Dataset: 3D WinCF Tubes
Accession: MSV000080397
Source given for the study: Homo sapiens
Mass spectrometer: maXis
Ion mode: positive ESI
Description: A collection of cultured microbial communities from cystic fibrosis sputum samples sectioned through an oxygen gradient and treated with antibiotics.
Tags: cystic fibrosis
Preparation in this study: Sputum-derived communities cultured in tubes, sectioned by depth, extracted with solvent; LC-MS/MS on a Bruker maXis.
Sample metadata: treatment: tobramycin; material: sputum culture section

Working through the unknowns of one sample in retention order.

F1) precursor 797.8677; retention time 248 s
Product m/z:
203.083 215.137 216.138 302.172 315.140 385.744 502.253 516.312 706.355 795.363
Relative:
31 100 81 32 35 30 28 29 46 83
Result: No annotation.

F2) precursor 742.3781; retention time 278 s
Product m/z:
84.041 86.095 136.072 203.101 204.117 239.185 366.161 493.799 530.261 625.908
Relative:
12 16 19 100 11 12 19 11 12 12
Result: Small ions: 86.095 C5H12N+.

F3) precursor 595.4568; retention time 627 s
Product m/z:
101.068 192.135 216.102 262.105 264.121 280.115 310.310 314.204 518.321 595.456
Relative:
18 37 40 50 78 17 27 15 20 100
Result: No annotation.

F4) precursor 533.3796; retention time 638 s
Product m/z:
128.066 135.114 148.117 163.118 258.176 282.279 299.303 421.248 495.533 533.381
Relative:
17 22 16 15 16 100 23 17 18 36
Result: No confident match or formula.
